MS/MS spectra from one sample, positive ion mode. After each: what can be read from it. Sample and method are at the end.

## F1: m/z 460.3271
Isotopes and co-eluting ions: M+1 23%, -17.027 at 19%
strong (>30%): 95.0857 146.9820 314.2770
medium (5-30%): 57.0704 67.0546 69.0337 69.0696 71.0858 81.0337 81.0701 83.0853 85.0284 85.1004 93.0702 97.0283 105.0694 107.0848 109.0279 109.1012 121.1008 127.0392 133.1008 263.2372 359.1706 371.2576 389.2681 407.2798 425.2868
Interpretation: Tentative composition C24H46NO7+. (p = 0.63). Observed at 15.6 min. CE 32.
Candidates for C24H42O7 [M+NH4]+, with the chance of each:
  CC(CCOC(=O)CCC(=O)O)CCC1(C)C(C)CCC2(C)C1CC(O)C(O)C2(C)O 34%
  something else 66%
Peak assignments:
  407.2798 C24H39O5+
  389.2681 C24H37O4+
  371.2576 C24H35O3+
  263.2372 C18H31O+
  133.1008 C10H13+
  127.0392 C6H7O3+
  121.1008 C9H13+
  109.1012 C8H13+
  109.0279 C6H5O2+
  107.0848 C8H11+
  105.0694 C8H9+
  97.0283 C5H5O2+
  95.0857 C7H11+
  93.0702 C7H9+
  85.1004 C6H13+
  85.0284 C4H5O2+
  83.0853 C6H11+
  81.0701 C6H9+
  81.0337 C5H5O+
  71.0858 C5H11+
  69.0696 C5H9+
  69.0337 C4H5O+
  67.0546 C5H7+
  57.0704 C4H9+

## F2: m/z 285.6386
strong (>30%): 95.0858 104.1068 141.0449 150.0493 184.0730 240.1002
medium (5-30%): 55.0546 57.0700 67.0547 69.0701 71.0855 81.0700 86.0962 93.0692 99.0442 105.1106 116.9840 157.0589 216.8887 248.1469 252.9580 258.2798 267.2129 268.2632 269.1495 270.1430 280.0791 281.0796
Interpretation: Small ions: 81.0700 C6H9+, 71.0855 C5H11+, 69.0701 C5H9+, 67.0547 C5H7+, 57.0700 C4H9+, 55.0546 C4H7+. Observed at 15.7 min. CE 32.

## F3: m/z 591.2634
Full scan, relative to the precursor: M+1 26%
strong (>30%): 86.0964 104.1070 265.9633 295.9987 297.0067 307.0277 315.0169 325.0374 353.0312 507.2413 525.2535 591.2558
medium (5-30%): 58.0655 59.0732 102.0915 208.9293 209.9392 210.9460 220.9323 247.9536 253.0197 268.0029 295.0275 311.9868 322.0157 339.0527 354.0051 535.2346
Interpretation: Small ions: 104.1070 C5H14NO+, 102.0915 C5H12NO+, 86.0964 C5H12N+, 58.0655 C3H8N+. Possible markers: 104.1070 (choline). Observed at 15.7 min. CE 32.

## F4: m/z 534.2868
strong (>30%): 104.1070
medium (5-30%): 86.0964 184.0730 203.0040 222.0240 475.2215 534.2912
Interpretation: Small ions: 104.1070 C5H14NO+, 86.0964 C5H12N+. Possible markers: 104.1070 (choline). Observed at 15.7 min. CE 32.

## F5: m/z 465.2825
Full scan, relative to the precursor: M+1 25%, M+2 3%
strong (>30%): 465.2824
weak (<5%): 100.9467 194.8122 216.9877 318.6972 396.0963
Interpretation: Tentative composition C24H42NaO7+. A better scan would help confirm this. Observed at 15.6 min. CE 32.

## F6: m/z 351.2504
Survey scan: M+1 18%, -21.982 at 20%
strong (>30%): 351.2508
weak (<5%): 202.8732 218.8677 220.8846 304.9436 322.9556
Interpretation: Composition C19H36NaO4+; not identified further. This ion alone may not settle the call. Observed at 15.7 min. CE 32.

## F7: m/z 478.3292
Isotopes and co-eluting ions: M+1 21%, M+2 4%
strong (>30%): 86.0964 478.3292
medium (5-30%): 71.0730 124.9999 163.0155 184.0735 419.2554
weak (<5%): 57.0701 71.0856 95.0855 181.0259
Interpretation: Likely the lipid LPC 16:0 (C24H50NO7P, [M+H-H2O]+). (p = 0.82). Observed at 15.7 min. CE 32.
Peak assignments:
  478.3292 C24H49NO6P+ precursor
  419.2554 C21H40O6P+
  184.0735 C5H15NO4P+
  181.0259 C5H10O5P+
  163.0155 C5H8O4P+
  124.9999 C2H6O4P+
  95.0855 C7H11+
  86.0964 C5H12N+
  71.0856 C5H11+
  57.0701 C4H9+

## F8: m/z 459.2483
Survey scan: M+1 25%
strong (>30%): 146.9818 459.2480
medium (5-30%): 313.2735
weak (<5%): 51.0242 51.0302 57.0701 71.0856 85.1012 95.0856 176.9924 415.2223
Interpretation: Tentative composition C21H41NaO7P+. Class: Glycerophospholipids. (p = 0.59). Observed at 15.7 min. CE 32.
Candidates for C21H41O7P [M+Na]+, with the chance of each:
  CCCCCCCCCCCCCCCC(=O)OCC(O)COP1(=O)OCCO1 (in silico) 12%
  something else 88%
Peak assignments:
  459.2480 C21H41NaO7P+ precursor
  415.2223 C19H37NaO6P+
  313.2735 C19H37O3+
  176.9924 C3H7NaO5P+
  146.9818 C2H5NaO4P+
  95.0856 C7H11+
  85.1012 C6H13+
  71.0856 C5H11+
  57.0701 C4H9+

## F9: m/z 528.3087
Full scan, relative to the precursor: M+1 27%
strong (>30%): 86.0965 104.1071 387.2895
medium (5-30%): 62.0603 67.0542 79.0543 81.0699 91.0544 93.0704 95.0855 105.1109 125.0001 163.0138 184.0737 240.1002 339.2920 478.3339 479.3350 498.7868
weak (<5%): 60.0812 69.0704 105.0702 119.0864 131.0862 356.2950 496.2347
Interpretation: Tentative composition C27H47NO7P+. (p = 0.65). Observed at 15.7 min. CE 32.
Peak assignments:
  387.2895 C25H39O3+
  356.2950 C24H38NO+
  240.1002 C8H19NO5P+
  184.0737 C5H15NO4P+
  131.0862 C10H11+
  125.0001 C2H6O4P+
  119.0864 C9H11+
  105.0702 C8H9+
  104.1071 C5H14NO+
  95.0855 C7H11+
  93.0704 C7H9+
  91.0544 C7H7+
  86.0965 C5H12N+
  81.0699 C6H9+
  79.0543 C6H7+
  69.0704 C5H9+
  67.0542 C5H7+
  62.0603 C2H8NO+
  60.0812 C3H10N+

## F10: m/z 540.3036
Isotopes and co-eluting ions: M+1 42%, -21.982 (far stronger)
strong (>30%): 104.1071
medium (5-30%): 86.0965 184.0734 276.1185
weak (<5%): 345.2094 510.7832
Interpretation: Small ions: 104.1071 C5H14NO+, 86.0965 C5H12N+. Possible markers: 104.1071 (choline). Observed at 15.7 min. CE 32.

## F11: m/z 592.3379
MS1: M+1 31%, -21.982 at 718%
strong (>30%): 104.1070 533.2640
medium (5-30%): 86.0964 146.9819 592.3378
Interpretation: Tentatively the lipid LPC 22:5 (C30H52NO7P, [M+Na]+). (p = 0.57). Observed at 15.6 min. CE 32.
Peak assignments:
  592.3378 C30H52NNaO7P+ precursor
  533.2640 C27H43NaO7P+
  146.9819 C2H5NaO4P+
  104.1070 C5H14NO+
  86.0964 C5H12N+

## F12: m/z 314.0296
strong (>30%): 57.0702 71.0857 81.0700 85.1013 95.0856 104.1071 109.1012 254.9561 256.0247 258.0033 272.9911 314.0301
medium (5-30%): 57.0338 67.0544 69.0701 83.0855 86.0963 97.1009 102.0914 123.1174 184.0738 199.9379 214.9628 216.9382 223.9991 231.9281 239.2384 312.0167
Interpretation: Precursor loses C3H9N to 254.9561. Small ions: 109.1012 C8H13+, 104.1071 C5H14NO+, 102.0914 C5H12NO+, 97.1009 C7H13+, 95.0856 C7H11+, 86.0963 C5H12N+, 85.1013 C6H13+, 83.0855 C6H11+, 81.0700 C6H9+, 71.0857 C5H11+, 69.0701 C5H9+, 67.0544 C5H7+, 57.0702 C4H9+, 57.0338 C3H5O+. Possible markers: 104.1071 (choline). Candidate ion formulas, none certain: C10H13NNaO7S+, score 0.10. Observed at 15.7 min. CE 32.

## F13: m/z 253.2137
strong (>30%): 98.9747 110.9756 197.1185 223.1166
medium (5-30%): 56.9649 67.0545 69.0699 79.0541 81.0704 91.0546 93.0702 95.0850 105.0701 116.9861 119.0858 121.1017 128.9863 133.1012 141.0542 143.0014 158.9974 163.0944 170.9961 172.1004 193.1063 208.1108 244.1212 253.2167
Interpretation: Unknown. The spectrum may be mixed. Observed at 15.6 min. CE 32.

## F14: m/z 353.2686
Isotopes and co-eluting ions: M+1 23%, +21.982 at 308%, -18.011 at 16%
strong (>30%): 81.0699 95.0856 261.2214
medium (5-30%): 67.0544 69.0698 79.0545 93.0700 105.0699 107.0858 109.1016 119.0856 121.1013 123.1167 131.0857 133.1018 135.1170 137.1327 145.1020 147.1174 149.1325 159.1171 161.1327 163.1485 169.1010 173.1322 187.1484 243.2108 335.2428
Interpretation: Tentatively the lipid MG 18:3 (C21H36O4, [M+H]+). (p = 0.57). Observed at 15.6 min. CE 32.
Peak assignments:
  261.2214 C18H29O+
  243.2108 C18H27+
  187.1484 C14H19+
  173.1322 C13H17+
  169.1010 C13H13+
  163.1485 C12H19+
  161.1327 C12H17+
  159.1171 C12H15+
  149.1325 C11H17+
  147.1174 C11H15+
  145.1020 C11H13+
  137.1327 C10H17+
  135.1170 C10H15+
  133.1018 C10H13+
  131.0857 C10H11+
  123.1167 C9H15+
  121.1013 C9H13+
  119.0856 C9H11+
  109.1016 C8H13+
  107.0858 C8H11+
  105.0699 C8H9+
  95.0856 C7H11+
  93.0700 C7H9+
  81.0699 C6H9+
  79.0545 C6H7+
  69.0698 C5H9+
  67.0544 C5H7+

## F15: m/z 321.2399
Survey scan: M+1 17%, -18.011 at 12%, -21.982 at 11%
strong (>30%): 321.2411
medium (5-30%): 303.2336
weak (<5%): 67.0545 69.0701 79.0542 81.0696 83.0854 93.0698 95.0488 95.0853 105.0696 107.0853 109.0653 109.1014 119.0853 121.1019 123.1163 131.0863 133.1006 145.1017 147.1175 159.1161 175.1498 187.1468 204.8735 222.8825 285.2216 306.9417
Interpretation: Composition C18H34NaO3+; not identified further. This ion alone may not settle the call. (p = 0.98). Observed at 15.6 min. CE 32.
Peak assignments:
  321.2411 C18H34NaO3+ precursor
  159.1161 C12H15+
  147.1175 C11H15+
  145.1017 C11H13+
  133.1006 C10H13+
  131.0863 C10H11+
  123.1163 C9H15+
  121.1019 C9H13+
  119.0853 C9H11+
  109.1014 C8H13+
  109.0653 C7H9O+
  107.0853 C8H11+
  105.0696 C8H9+
  95.0853 C7H11+
  95.0488 C6H7O+
  93.0698 C7H9+
  83.0854 C6H11+
  81.0696 C6H9+
  79.0542 C6H7+
  69.0701 C5H9+
  67.0545 C5H7+

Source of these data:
Organism: Homo sapiens
Acquired on: Thermo Q Exactive HF-X Orbitrap
Run type: standard
Material: NIST SRM 1950 blood plasma
Sample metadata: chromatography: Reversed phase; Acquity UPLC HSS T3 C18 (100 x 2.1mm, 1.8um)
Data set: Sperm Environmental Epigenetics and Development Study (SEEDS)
